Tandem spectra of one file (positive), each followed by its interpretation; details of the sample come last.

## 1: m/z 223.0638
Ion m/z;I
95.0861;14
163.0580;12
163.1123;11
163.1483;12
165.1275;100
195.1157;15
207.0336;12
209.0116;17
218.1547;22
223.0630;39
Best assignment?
Fragments with one fitting formula: 95.0861 C7H11+. Formula: undetermined. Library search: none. Retention time: 7.3 min.

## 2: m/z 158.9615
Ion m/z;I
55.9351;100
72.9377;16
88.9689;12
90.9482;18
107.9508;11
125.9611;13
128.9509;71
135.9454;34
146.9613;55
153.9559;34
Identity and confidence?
Likely inorganic or metal-containing ion. Retention time: 7.8 min.

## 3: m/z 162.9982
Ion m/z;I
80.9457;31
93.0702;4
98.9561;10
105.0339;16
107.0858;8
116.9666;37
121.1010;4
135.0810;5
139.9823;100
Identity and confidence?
Likely inorganic or metal-containing ion. This scan alone may not settle the call. Retention time: 7.8 min.

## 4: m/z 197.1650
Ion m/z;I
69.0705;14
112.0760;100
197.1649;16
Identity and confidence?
Likely di(piperidin-1-yl)methanone, O=C(N1CCCCC1)N1CCCCC1 (C11H20N2O, [M+H]+). Retention time: 7.2 min.
Fragment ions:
  69.0705: C5H9+ (C6H12N2O lost)
  112.0760: C6H10NO+ (C5H11N lost)
  197.1649: C11H21N2O+ precursor
Chance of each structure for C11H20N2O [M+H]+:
  0.75 di(piperidin-1-yl)methanone, O=C(N1CCCCC1)N1CCCCC1
  0.25 other

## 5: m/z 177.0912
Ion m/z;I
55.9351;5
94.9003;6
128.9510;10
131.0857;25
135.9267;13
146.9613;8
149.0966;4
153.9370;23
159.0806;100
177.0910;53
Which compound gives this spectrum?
Ion C11H13O2+, likely [M+H]+ of C11H12O2; structure open. Retention time: 7.1 min.
Fragment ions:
  131.0857: C10H11+ (CH2O2 lost)
  149.0966: C10H13O+ (CO lost)
  159.0806: C11H11O+ (H2O lost)
  177.0910: C11H13O2+ precursor

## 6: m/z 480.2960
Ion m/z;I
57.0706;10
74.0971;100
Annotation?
Ion formula probably C26H42NO7+. Another ion of the same compound would help confirm this. Retention time: 7.6 min.
Fragment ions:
  57.0706: C4H9+
  74.0971: C4H12N+

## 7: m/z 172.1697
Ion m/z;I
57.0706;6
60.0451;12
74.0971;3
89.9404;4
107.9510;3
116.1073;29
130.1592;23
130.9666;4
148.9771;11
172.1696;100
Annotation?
[M+H]+ of C10H21NO; best candidate, uncertain: N,N-Dibutylacetamide, CCCCN(CCCC)C(C)=O. Class: Carboxylic acids and derivatives. Retention time: 7.5 min.
Fragment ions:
  57.0706: C4H9+ (C6H13NO lost)
  60.0451: C2H6NO+ (C8H16 lost)
  74.0971: C4H12N+ (C6H10O lost)
  116.1073: C6H14NO+ (C4H8 lost)
  130.1592: C8H20N+ (C2H2O lost)
  172.1696: C10H22NO+ precursor
Chance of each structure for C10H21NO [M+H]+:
  0.67 N,N-Dibutylacetamide, CCCCN(CCCC)C(C)=O
  0.33 other

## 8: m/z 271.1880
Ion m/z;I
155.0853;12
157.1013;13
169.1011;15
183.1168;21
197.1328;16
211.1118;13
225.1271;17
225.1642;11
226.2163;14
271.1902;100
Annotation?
The ion is C13H28NaO4+. Another ion of the same compound would help confirm this. Much of the strong signal is not assigned to this ion. Retention time: 7.2 min.

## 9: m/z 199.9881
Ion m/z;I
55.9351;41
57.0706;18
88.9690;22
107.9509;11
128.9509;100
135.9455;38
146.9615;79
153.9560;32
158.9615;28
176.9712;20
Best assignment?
Likely inorganic or metal-containing ion. Retention time: 7.5 min.

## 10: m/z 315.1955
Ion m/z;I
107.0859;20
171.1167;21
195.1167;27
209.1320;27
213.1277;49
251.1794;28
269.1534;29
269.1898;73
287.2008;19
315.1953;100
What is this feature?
The ion is C20H27O3+. Retention time: 7.6 min.
Fragment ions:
  107.0859: C8H11+
  171.1167: C13H15+ (C7H12O3 lost)
  195.1167: C15H15+ (C5H12O3 lost)
  213.1277: C15H17O+ (C5H10O2 lost)
  251.1794: C19H23+ (CH2O2 + H2O lost)
  287.2008: C19H27O2+ (CO lost)
  315.1953: C20H27O3+ precursor

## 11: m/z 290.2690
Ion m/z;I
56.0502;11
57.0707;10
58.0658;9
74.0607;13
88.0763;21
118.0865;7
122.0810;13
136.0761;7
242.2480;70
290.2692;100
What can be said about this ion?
Ion C16H36NO3+, likely [M+H]+ of C16H35NO3; structure open. Class: Organonitrogen compounds. Retention time: 7.1 min.
Fragment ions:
  56.0502: C3H6N+
  57.0707: C4H9+
  58.0658: C3H8N+
  74.0607: C3H8NO+
  88.0763: C4H10NO+
  118.0865: C5H12NO2+ (C11H24O lost)
  122.0810: C4H12NO3+ (C12H24 lost)
  242.2480: C15H32NO+ (CH4O2 lost)
  290.2692: C16H36NO3+ precursor
Chance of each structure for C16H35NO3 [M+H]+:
  0.49 N,N-bis(2-hydroxyethyl)dodecan-1-amine oxide, CCCCCCCCCCCC[N+]([O-])(CCO)CCO
  0.51 other

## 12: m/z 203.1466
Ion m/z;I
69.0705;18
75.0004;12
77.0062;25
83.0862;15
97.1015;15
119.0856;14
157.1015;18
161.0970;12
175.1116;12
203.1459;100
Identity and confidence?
Ion formula probably C11H23OS+. Retention time: 7.2 min.

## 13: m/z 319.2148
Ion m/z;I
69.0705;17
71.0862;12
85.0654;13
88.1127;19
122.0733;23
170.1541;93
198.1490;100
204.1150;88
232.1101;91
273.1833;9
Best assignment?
Fragments with one fitting formula: 170.1541 C10H20NO+, 88.1127 C5H14N+, 85.0654 C5H9O+, 71.0862 C5H11+, 69.0705 C5H9+. Formula: undetermined. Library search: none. Retention time: 7.5 min.

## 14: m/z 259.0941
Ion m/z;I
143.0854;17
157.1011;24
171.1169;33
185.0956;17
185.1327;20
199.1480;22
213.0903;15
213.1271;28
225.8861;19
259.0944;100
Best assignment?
Ion C13H16NaO4+, likely [M+Na]+ of C13H16O4; structure open. Retention time: 7.2 min.

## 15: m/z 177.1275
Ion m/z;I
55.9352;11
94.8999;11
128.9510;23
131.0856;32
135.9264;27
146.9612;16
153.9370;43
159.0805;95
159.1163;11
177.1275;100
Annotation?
Ion C12H17O+, likely [M+H]+ of C12H16O; structure open. Retention time: 7.1 min.

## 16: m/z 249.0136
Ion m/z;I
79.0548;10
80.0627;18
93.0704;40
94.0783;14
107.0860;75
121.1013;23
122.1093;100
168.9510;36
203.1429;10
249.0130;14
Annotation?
Formula: undetermined. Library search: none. Retention time: 7.1 min.

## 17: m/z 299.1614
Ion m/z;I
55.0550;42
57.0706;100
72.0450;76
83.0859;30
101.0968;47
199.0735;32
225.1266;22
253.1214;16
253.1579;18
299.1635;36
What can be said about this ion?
[M+H]+ of C12H27O6P; best candidate, uncertain: Bis(2-butoxyethyl) hydrogen phosphate, CCCCOCCOP(=O)(O)OCCOCCCC. Retention time: 7.0 min.
Fragment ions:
  55.0550: C4H7+
  57.0706: C4H9+
  83.0859: C6H11+
  101.0968: C6H13O+ (C6H15O5P lost)
  199.0735: C6H16O5P+ (C6H12O lost)
  225.1266: C9H22O4P+ (C3H6O2 lost)
  253.1214: C10H22O5P+ (C2H6O lost)
  253.1579: C11H26O4P+ (CH2O2 lost)
  299.1635: C12H28O6P+ precursor
Chance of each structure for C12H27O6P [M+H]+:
  0.56 Bis(2-butoxyethyl) hydrogen phosphate, CCCCOCCOP(=O)(O)OCCOCCCC
  0.04 bis[2-(2-methylpropoxy)ethyl] hydrogen phosphate, CC(C)COCCOP(=O)(O)OCCOCC(C)C
  0.40 other

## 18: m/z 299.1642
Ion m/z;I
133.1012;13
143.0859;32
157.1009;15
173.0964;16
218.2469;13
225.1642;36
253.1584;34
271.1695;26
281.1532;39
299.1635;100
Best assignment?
The ion is C19H23O3+. Retention time: 7.6 min.
Fragment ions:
  133.1012: C10H13+ (C9H10O3 lost)
  143.0859: C11H11+ (C8H12O3 lost)
  157.1009: C12H13+ (C7H10O3 lost)
  173.0964: C12H13O+ (C7H10O2 lost)
  225.1642: C17H21+ (C2H2O3 lost)
  271.1695: C18H23O2+ (CO lost)
  299.1635: C19H23O3+ precursor

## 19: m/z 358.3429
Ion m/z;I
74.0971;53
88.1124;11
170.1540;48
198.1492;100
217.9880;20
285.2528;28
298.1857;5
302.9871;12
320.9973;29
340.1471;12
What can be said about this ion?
Fragments with one fitting formula: 170.1540 C10H20NO+, 88.1124 C5H14N+, 74.0971 C4H12N+. Candidate ion formulas, none certain: C20H44N3O2+ (score 0.14, explains 35%). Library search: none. Retention time: 7.5 min.

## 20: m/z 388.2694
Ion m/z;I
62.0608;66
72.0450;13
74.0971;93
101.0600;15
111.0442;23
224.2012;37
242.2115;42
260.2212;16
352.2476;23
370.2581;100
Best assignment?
Ion C20H38NO6+, likely [M+H]+ of C20H37NO6; structure open. Retention time: 7.8 min.
Fragment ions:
  62.0608: C2H8NO+
  72.0450: C3H6NO+
  74.0971: C4H12N+
  101.0600: C5H9O2+
  111.0442: C6H7O2+
  224.2012: C14H26NO+ (C6H12O5 lost)
  242.2115: C14H28NO2+ (C6H10O4 lost)
Chance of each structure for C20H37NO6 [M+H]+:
  0.10 O=C(O)CCCCC(=O)OCCCCCCCCCCCC(=O)NCCO (in silico)
  0.90 other

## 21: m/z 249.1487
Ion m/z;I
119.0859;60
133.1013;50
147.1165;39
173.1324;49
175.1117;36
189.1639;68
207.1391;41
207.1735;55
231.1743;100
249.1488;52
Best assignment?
The ion is C15H21O3+. Retention time: 7.3 min.
Fragment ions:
  119.0859: C9H11+ (C6H10O3 lost)
  133.1013: C10H13+ (C5H8O3 lost)
  147.1165: C11H15+ (C4H6O3 lost)
  173.1324: C13H17+ (C2H4O3 lost)
  175.1117: C12H15O+ (C3H6O2 lost)
  207.1391: C13H19O2+ (C2H2O lost)
  249.1488: C15H21O3+ precursor

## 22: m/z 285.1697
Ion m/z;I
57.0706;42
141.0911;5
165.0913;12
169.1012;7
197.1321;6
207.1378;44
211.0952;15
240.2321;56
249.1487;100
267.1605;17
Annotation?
Ion C15H25O5+, likely [M+H]+ of C15H24O5; structure open. Retention time: 7.3 min.
Fragment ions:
  57.0706: C4H9+
  141.0911: C8H13O2+ (C7H12O3 lost)
  165.0913: C10H13O2+ (C5H12O3 lost)
  169.1012: C13H13+ (C2H12O5 lost)
  207.1378: C13H19O2+ (C2H6O3 lost)
  249.1487: C15H21O3+ (2 H2O lost)
  267.1605: C15H23O4+ (H2O lost)

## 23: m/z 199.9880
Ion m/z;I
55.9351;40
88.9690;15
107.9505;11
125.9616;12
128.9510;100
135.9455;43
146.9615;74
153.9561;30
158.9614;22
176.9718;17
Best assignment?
Likely inorganic or metal-containing ion. Retention time: 7.1 min.

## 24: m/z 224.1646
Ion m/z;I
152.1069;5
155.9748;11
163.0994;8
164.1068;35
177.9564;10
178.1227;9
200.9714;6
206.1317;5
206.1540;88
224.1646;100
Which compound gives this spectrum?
Ion C13H22NO2+, likely [M+H]+ of C13H21NO2; structure open. Retention time: 7.3 min.
Fragment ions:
  152.1069: C9H14NO+ (C4H8O lost)
  164.1068: C10H14NO+ (C3H8O lost)
  178.1227: C11H16NO+ (C2H6O lost)
  206.1540: C13H20NO+ (H2O lost)
  224.1646: C13H22NO2+ precursor

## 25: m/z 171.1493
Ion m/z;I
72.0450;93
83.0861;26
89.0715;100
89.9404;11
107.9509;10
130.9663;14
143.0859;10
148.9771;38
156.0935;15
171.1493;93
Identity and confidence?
[M+H]+ of C9H18N2O; best candidate, uncertain: 3-Cyclohexyl-1,1-dimethylurea, CN(C)C(=O)NC1CCCCC1. Retention time: 7.4 min.
Fragment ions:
  72.0450: C3H6NO+ (C6H13N lost)
  83.0861: C6H11+ (C3H8N2O lost)
  89.0715: C3H9N2O+ (C6H10 lost)
  171.1493: C9H19N2O+ precursor
Chance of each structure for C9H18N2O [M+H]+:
  0.55 3-Cyclohexyl-1,1-dimethylurea, CN(C)C(=O)NC1CCCCC1
  0.45 other

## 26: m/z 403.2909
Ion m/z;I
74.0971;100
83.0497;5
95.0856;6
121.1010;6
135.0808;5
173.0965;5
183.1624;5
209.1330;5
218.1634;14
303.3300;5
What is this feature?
Fragments with one fitting formula: 95.0856 C7H11+, 74.0971 C4H12N+. Formula: undetermined. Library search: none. Retention time: 7.2 min.

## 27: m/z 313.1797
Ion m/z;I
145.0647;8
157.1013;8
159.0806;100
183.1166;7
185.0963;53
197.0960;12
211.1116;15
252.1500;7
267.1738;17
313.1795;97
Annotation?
Ion C20H25O3+, likely [M+H]+ of C20H24O3; structure open. Class: Prenol lipids. Retention time: 7.4 min.
Fragment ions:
  145.0647: C10H9O+ (C10H16O2 lost)
  157.1013: C12H13+ (C8H12O3 lost)
  159.0806: C11H11O+ (C9H14O2 lost)
  183.1166: C14H15+ (C6H10O3 lost)
  185.0963: C13H13O+ (C7H12O2 lost)
  197.0960: C14H13O+ (C6H12O2 lost)
  211.1116: C15H15O+ (C5H10O2 lost)
  313.1795: C20H25O3+ precursor
Chance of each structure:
  0.09 C=C(C)c1ccc2c(c1)C(=O)CC1C(C)(C(=O)O)CCCC21C as [M+H]+ (in silico)
  0.08 15-Hydroxy-7-oxodehydroabietic acid, CC(C)(O)c1ccc2c(c1)C(=O)CC1C(C)(C(=O)O)CCCC21C as [M+H-H2O]+
  0.83 other

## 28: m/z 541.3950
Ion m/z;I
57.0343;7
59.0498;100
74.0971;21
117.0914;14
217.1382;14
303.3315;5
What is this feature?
Likely PPG (9), CC(O)COC(C)COC(C)COC(C)COC(C)COC(C)COC(C)COC(C)COC(C)CO (C27H56O10, [M+H]+). Class: Organooxygen compounds. Retention time: 7.6 min.
Fragment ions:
  57.0343: C3H5O+
  59.0498: C3H7O+
  117.0914: C6H13O2+
Chance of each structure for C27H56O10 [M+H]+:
  0.71 PPG (9), CC(O)COC(C)COC(C)COC(C)COC(C)COC(C)COC(C)COC(C)COC(C)CO
  0.29 other

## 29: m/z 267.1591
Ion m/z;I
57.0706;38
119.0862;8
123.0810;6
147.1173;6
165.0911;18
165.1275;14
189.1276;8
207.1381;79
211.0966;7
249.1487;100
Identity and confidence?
Ion C15H23O4+, likely [M+H]+ of C15H22O4; structure open. Retention time: 7.3 min.
Fragment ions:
  57.0706: C4H9+
  119.0862: C9H11+ (C6H12O4 lost)
  123.0810: C8H11O+ (C7H12O3 lost)
  147.1173: C11H15+ (C4H8O4 lost)
  165.0911: C10H13O2+ (C5H10O2 lost)
  165.1275: C11H17O+ (C4H6O3 lost)
  189.1276: C13H17O+ (C2H6O3 lost)
  207.1381: C13H19O2+ (C2H4O2 lost)
  211.0966: C11H15O4+ (C4H8 lost)
  249.1487: C15H21O3+ (H2O lost)

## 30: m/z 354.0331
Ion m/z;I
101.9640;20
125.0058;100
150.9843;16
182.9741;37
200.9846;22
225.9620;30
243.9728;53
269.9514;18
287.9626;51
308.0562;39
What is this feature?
Likely inorganic or metal-containing ion. Retention time: 7.7 min.

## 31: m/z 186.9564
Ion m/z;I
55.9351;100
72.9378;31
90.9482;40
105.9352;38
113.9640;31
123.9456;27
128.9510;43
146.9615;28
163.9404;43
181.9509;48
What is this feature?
Likely inorganic or metal-containing ion. Retention time: 7.3 min.

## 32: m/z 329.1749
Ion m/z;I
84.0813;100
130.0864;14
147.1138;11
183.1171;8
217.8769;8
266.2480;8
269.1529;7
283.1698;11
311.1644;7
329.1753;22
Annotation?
Neutral losses: CH2O2 to 283.1698. Fragments with one fitting formula: 130.0864 C6H12NO2+, 84.0813 C5H10N+. Possible markers: 84.0813 (lysine or pipecolate immonium). Formula: undetermined. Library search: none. Retention time: 7.4 min.

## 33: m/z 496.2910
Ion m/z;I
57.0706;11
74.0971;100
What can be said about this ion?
Fragments with one fitting formula: 74.0971 C4H12N+. Candidate ion formulas, none certain: C26H42NO8+ (score 0.32, explains 54%). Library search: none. Retention time: 7.6 min.

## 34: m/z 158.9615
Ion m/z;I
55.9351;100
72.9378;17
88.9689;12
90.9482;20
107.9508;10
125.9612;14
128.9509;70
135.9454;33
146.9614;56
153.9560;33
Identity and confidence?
Likely inorganic or metal-containing ion. Retention time: 7.3 min.

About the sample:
Source given for the study: environmental samples
Mass spectrometer: Q Exactive HF
Preparation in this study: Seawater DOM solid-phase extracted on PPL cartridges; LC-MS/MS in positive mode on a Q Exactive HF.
Setting: incubation experiment E1
Method: LC-MS/MS positive mode, Q Exactive HF
Extract: PPL solid-phase extraction
Material: seawater dissolved organic matter
Title: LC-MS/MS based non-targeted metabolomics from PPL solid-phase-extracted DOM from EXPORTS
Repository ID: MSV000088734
